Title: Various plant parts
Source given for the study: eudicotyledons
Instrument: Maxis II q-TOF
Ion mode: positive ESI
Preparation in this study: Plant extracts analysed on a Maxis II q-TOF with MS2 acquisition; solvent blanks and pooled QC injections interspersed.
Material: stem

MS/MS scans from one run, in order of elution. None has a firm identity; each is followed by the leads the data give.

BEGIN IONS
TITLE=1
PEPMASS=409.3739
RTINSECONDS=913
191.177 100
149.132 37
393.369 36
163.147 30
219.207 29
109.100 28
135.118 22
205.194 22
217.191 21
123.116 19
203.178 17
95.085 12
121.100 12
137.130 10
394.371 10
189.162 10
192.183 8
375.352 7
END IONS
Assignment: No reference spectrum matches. Formula: undetermined. Small ions: 135.118 C10H15+.

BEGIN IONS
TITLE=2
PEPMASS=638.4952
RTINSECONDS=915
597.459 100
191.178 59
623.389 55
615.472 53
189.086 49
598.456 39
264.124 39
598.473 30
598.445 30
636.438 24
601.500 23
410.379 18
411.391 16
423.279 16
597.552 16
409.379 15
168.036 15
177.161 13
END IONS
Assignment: Tentative composition C37H68NO7+. A better scan would help confirm this. Much of the strong signal is not assigned to this ion.

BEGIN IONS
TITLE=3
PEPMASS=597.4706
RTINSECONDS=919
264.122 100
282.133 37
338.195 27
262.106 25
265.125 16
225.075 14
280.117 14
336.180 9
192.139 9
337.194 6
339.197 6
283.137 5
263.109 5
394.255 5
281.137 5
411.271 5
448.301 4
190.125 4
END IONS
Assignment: Tentative composition C40H62NaO2+. This ion alone may not settle the call. Much of the strong signal is not assigned to this ion.

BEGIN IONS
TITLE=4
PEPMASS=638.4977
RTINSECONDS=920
597.458 100
189.088 66
410.383 61
598.460 51 C34H64NO7+ (loss of C3H4)
218.193 26
192.178 25
638.503 24 C37H68NO7+ (precursor)
191.180 24 C14H23+
219.212 18 C16H27+
167.106 16 C10H15O2+
601.466 15
185.092 15
205.201 15
409.364 14 C26H49O3+
280.118 14 C14H18NO5+
177.118 14
615.471 14
168.032 14
END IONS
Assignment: Tentative composition C37H68NO7+. A better scan would help confirm this. Estimated probability 0.89.

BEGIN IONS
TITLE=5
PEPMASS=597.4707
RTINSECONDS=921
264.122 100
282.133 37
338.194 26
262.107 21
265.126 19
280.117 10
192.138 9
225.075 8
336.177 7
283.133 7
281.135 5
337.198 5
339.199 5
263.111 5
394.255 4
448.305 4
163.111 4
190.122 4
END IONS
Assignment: Tentative composition C40H62NaO2+. This ion alone may not settle the call. Much of the strong signal is not assigned to this ion.

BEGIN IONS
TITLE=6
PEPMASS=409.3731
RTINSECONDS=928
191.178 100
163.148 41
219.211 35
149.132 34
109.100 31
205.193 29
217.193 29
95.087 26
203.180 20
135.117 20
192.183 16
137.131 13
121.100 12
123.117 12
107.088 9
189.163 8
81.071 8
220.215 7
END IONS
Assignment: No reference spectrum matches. Formula: undetermined. Small ions: 135.117 C10H15+, 81.071 C6H9+.

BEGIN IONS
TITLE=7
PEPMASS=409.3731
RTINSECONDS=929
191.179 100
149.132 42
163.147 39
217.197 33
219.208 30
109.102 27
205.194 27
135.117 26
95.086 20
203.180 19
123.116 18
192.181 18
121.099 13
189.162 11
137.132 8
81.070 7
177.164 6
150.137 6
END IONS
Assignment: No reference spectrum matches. Formula: undetermined. Small ions: 109.102 C8H13+, 95.086 C7H11+.

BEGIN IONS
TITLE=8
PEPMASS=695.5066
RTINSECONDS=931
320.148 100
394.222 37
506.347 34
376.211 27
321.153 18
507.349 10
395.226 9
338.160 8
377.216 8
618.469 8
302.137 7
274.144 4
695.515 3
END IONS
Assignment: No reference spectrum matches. Ranked ion formulas (unconfirmed): C40H71O9+, score 0.26.

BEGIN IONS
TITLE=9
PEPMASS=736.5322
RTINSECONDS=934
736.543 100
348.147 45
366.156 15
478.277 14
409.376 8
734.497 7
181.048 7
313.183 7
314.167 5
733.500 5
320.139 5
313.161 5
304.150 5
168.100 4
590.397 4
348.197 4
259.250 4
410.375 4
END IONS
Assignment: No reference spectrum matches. Ranked ion formulas (unconfirmed): C40H75NNaO9+, score 0.10.

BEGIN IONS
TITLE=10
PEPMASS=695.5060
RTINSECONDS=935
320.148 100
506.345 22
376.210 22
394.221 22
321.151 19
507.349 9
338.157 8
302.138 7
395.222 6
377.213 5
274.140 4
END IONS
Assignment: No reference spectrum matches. Ranked ion formulas (unconfirmed): C40H71O9+, score 0.13.

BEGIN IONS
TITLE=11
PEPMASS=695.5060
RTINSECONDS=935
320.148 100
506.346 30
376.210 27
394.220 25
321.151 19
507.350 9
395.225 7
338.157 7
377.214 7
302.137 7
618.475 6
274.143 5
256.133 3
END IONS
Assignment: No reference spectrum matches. Ranked ion formulas (unconfirmed): C40H71O9+, score 0.14.

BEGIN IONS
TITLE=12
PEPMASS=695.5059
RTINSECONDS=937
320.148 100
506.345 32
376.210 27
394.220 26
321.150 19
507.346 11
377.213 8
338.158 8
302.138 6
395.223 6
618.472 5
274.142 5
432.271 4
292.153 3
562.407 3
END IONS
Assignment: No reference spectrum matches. Ranked ion formulas (unconfirmed): C40H71O9+, score 0.14.

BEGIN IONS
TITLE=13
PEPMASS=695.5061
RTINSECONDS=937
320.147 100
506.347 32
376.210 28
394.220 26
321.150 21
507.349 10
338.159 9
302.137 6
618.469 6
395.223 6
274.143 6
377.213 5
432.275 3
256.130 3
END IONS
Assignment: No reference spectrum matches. Ranked ion formulas (unconfirmed): C40H71O9+, score 0.14.

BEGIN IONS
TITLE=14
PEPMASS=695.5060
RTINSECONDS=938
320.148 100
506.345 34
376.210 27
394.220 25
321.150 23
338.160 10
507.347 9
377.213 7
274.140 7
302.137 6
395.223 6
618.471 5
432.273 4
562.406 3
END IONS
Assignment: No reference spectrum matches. Ranked ion formulas (unconfirmed): C40H71O9+, score 0.14.

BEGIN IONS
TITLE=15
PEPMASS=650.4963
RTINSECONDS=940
409.382 100 C30H49+
410.385 45
203.179 45 C15H23+
149.131 43 C11H17+
191.180 38 C14H23+
648.449 34
205.198 26
205.202 22
135.115 18
95.085 16 C7H11+
121.100 13 C9H13+
189.162 12 C14H21+
245.226 11 C18H29+
187.140 10
206.195 10
109.099 9 C8H13+
163.142 9
137.126 9
END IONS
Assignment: Tentative composition C38H68NO7+. A better scan would help confirm this. Estimated probability 0.74.

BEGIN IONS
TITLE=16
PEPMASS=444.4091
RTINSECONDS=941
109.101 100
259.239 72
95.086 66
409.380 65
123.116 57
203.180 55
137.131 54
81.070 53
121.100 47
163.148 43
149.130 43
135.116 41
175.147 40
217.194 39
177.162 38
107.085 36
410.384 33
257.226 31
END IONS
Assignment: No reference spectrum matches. Ranked ion formulas (unconfirmed): C26H54NO4+, score 0.14. Small ions: 95.086 C7H11+.

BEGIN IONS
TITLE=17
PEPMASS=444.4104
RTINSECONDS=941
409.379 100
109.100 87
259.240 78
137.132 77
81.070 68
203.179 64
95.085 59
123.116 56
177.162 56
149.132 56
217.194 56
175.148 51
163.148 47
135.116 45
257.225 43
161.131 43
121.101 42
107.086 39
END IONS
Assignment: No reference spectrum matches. Formula: undetermined. Small ions: 107.086 C8H11+, 81.070 C6H9+.

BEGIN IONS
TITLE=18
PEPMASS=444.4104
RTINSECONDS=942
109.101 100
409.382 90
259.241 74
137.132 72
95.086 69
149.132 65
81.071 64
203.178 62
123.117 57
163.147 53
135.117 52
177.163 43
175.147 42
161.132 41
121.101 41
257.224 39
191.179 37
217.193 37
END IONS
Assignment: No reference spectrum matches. Formula: undetermined. Small ions: 95.086 C7H11+, 81.071 C6H9+.

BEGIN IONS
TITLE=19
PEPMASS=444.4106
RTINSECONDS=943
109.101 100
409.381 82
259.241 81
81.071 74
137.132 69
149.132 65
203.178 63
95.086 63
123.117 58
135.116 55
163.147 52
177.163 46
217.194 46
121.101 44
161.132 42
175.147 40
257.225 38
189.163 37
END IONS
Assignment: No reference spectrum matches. Formula: undetermined. Small ions: 95.086 C7H11+, 81.071 C6H9+.

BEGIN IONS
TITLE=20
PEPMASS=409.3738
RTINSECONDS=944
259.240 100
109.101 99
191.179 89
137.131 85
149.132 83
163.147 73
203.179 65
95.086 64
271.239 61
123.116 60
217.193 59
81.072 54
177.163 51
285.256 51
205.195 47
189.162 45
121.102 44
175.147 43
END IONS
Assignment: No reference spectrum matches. Ranked ion formulas (unconfirmed): C25H49N2O2+, score 0.16. Small ions: 121.102 C9H13+.

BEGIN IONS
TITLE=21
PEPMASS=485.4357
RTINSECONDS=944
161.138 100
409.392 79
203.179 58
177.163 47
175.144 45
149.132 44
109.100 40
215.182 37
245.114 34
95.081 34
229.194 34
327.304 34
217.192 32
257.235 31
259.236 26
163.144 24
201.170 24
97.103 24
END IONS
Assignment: Tentative composition C33H57O2+. Much of the strong signal is not assigned to this ion.

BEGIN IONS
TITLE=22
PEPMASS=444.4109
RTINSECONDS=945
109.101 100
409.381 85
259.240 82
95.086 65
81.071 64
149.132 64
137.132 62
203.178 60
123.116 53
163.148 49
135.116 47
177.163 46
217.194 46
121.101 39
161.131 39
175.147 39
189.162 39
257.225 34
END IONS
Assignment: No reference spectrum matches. Formula: undetermined. Small ions: 95.086 C7H11+, 81.071 C6H9+.

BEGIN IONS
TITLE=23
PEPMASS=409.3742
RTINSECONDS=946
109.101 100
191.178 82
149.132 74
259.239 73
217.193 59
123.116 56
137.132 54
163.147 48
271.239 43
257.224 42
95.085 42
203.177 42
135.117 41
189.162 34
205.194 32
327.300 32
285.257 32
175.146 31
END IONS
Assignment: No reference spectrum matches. Ranked ion formulas (unconfirmed): C25H49N2O2+, score 0.19. Small ions: 135.117 C10H15+.

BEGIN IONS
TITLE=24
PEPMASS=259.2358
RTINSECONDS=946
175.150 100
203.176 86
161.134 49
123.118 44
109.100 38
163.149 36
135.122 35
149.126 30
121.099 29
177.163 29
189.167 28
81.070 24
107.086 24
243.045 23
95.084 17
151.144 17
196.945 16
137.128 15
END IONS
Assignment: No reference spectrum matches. Formula: undetermined.

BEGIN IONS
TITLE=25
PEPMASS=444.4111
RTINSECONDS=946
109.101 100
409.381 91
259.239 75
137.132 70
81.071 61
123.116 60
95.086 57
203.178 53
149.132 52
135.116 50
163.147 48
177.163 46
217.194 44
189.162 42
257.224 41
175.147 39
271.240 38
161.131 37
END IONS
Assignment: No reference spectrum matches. Formula: undetermined. Small ions: 81.071 C6H9+.
